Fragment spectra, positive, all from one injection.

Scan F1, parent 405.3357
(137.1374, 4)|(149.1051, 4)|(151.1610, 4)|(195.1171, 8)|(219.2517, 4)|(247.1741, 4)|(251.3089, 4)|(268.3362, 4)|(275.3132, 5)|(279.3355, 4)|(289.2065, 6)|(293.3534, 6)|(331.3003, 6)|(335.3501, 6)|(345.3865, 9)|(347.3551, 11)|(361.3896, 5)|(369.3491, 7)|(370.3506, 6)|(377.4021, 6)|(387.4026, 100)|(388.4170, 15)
Best ion formula, uncertain: C26H45O3+. This scan alone may not settle the call. Observed at 2861 s.

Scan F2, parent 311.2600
(91.0543, 4) C7H7+|(93.0699, 3) C7H9+|(95.0856, 10) C7H11+|(97.0650, 2) C6H9O+|(97.1012, 9) C7H13+|(105.0699, 3) C8H9+|(107.0494, 3) C7H7O+|(107.0856, 4) C8H11+|(109.1012, 7) C8H13+|(111.0805, 2) C7H11O+|(111.1168, 4) C8H15+|(121.1011, 11) C9H13+|(123.1169, 6) C9H15+|(125.0961, 3) C8H13O+|(135.1167, 12) C10H15+|(137.1324, 4) C10H17+|(139.1115, 2) C9H15O+|(149.1324, 6) C11H17+|(163.1482, 3) C12H19+|(219.2107, 5) C16H27+|(237.2211, 5) C16H29O+|(311.2579, 100) C19H35O3+ precursor
Ion formula C19H35O3+; adduct and structure open. Confidence 1.00. Observed at 2695 s.

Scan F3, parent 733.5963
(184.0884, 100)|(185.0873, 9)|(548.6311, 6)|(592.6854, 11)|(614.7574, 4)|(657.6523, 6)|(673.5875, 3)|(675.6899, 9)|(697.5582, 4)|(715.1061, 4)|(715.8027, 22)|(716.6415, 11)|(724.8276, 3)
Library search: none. Ranked ion formulas (unconfirmed): C45H81O7+ 0.08. Observed at 2866 s.

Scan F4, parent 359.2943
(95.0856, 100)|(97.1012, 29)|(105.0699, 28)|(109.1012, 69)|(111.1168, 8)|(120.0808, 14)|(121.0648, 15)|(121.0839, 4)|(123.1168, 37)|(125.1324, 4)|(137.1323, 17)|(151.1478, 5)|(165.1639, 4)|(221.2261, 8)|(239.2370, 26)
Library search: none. Ranked ion formulas (unconfirmed): C24H39O2+ 0.73. Under C24H39O2+: fragment formulas: 239.2370 C16H31O+, 221.2261 C16H29+, 165.1639 C12H21+, 151.1478 C11H19+, 137.1323 C10H17+, 125.1324 C9H17+, 123.1168 C9H15+, 121.0648 C8H9O+, 111.1168 C8H15+, 109.1012 C8H13+, 105.0699 C8H9+, 97.1012 C7H13+, 95.0856 C7H11+. Observed at 2831 s.

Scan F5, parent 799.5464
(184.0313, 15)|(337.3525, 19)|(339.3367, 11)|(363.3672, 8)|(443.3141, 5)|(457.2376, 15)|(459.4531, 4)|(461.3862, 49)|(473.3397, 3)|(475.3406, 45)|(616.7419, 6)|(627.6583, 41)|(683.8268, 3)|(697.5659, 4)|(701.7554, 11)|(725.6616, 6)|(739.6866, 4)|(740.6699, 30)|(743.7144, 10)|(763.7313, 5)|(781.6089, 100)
Best ion formula, uncertain: C44H80O10P+. This ion alone may not settle the call. Some main peaks are unassigned, so the spectrum may be mixed. Observed at 2921 s.

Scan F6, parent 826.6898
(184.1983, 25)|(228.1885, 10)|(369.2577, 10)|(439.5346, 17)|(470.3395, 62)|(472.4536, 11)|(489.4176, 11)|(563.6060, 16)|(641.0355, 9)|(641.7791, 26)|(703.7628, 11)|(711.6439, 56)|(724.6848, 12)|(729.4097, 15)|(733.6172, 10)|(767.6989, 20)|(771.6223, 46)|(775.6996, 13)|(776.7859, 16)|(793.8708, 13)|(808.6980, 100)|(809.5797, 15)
Best ion formula, uncertain: C52H92NO6+. Some main peaks are unassigned, so the spectrum may be mixed. Observed at 2853 s.

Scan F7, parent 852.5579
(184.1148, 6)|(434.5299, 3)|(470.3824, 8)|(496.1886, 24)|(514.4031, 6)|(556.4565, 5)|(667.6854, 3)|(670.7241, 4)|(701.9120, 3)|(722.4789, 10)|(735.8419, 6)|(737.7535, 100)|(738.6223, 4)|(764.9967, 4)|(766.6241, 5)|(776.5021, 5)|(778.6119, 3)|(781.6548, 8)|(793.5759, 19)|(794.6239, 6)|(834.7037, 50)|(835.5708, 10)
Best ion formula, uncertain: C43H83NO13P+. Some main peaks are unassigned, so the spectrum may be mixed. Observed at 2932 s.

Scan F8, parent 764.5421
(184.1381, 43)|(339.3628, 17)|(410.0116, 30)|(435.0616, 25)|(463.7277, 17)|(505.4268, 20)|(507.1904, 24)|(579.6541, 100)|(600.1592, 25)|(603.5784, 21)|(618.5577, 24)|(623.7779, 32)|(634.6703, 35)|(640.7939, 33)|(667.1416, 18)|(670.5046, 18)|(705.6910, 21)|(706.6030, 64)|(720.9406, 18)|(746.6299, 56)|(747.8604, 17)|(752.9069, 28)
Best ion formula, uncertain: C40H79NO10P+. Some main peaks are unassigned, so the spectrum may be mixed. Observed at 2744 s.

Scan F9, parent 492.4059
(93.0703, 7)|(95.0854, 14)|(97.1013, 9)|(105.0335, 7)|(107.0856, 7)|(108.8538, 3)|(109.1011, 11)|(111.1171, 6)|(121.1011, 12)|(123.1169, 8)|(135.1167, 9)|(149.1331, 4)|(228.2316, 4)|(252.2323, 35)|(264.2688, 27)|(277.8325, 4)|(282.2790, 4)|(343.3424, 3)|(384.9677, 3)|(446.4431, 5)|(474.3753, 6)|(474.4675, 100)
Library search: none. No formula scored well. Small ions: 135.1167 C10H15+, 123.1169 C9H15+, 121.1011 C9H13+, 111.1171 C8H15+, 109.1011 C8H13+, 107.0856 C8H11+, 97.1013 C7H13+, 95.0854 C7H11+, 93.0703 C7H9+. Observed at 2912 s.

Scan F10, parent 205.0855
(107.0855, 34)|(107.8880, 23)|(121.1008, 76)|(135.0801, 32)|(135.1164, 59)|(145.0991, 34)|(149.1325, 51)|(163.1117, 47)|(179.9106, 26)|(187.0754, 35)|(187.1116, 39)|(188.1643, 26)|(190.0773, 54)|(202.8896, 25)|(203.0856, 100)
Best ion formula, uncertain: C12H13O3+. This spectrum alone may not be enough to confirm it. Observed at 2677 s.

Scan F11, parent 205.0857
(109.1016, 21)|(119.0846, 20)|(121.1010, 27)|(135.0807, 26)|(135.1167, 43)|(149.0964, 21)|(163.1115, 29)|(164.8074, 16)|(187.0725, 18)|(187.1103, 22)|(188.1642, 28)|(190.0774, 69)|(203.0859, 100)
Best ion formula, uncertain: C12H13O3+. This spectrum alone may not be enough to confirm it. Observed at 2807 s.

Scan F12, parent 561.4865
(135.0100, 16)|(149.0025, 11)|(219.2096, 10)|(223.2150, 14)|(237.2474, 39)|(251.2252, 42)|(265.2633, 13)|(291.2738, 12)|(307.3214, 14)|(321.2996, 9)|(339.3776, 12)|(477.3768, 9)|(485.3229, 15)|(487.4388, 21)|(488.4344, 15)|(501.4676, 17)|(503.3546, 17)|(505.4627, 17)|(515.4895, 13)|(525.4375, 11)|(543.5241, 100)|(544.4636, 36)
Ion formula C36H65O4+; adduct and structure open. This scan alone may not settle the call. Observed at 2669 s.

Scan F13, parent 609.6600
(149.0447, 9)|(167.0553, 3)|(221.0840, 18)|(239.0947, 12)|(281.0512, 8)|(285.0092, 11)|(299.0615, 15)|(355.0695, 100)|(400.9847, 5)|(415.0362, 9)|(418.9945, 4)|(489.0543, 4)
Reads as siloxane background ion. Confidence 0.95. Observed at 2645 s.

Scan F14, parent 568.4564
(123.1168, 23) C9H15+|(311.2944, 9) C20H39O2+|(328.3210, 4) C20H42NO2+|(368.3520, 100) C23H46NO2+|(394.3679, 4) C25H48NO2+|(568.4567, 32) C33H62NO6+ precursor
Ion C33H62NO6+, likely [M+H]+ of C33H61NO6; structure open. Confidence 0.83. Observed at 2767 s.
Possible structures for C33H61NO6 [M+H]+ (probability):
  CCCCCCCCCCCCCCCCCC(=O)OCCN1C(C)(C)CC(OC(=O)CCC(=O)O)CC1(C)C (in silico): 21%
  something else: 79%

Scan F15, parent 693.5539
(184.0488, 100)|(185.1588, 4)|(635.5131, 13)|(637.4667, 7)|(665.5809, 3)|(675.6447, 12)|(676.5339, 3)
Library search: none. Ranked ion formulas (unconfirmed): C44H73N2O4+ 0.09. Observed at 2692 s.

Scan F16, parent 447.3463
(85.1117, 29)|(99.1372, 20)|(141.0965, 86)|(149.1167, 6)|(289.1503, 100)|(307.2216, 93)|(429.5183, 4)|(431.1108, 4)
Best ion formula, uncertain: C28H47O4+. Some main peaks are unassigned, so the spectrum may be mixed. Observed at 2888 s.

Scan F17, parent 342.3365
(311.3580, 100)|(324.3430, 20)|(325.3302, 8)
Best ion formula, uncertain: C21H44NO2+. Some main peaks are unassigned, so the spectrum may be mixed. Observed at 2585 s.

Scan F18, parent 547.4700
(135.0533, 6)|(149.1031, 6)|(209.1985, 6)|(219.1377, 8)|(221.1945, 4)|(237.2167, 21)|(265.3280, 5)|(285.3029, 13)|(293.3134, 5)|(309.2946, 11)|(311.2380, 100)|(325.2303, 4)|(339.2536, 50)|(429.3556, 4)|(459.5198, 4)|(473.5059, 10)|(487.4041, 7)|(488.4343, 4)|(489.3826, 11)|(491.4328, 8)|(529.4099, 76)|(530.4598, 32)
Ion formula C35H63O4+; adduct and structure open. This scan alone may not settle the call. Some main peaks are unassigned, so the spectrum may be mixed. Observed at 2509 s.

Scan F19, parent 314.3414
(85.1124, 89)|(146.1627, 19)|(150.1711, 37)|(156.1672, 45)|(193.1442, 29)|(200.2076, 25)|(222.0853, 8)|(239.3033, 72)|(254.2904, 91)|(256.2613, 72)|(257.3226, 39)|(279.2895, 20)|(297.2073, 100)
Best ion formula, uncertain: C20H44NO+. This scan alone may not settle the call. Some main peaks are unassigned, so the spectrum may be mixed. Observed at 2738 s.

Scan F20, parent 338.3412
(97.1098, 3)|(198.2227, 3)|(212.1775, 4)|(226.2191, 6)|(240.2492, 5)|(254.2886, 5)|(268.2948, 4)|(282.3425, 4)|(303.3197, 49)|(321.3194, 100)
Ion formula C22H44NO+; adduct and structure open. This scan alone may not settle the call. Observed at 2576 s.

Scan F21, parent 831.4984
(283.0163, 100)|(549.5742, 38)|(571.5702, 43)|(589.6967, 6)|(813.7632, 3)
Best ion formula, uncertain: C41H77NaO13P+. Confidence 0.51. Observed at 2812 s.

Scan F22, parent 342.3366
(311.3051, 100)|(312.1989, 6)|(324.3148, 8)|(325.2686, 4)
Best ion formula, uncertain: C21H44NO2+. Some main peaks are unassigned, so the spectrum may be mixed. Observed at 2521 s.

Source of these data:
Sample origin: Homo sapiens
Mass spectrometer: LTQ Orbitrap Velos
Material: primary human airway epithelial cells
Time: 12 h
Treatment: icMERS-CoV infection
Method: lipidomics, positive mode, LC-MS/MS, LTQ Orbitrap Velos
Extract: MPLEx chloroform/methanol, lipid phase
Study: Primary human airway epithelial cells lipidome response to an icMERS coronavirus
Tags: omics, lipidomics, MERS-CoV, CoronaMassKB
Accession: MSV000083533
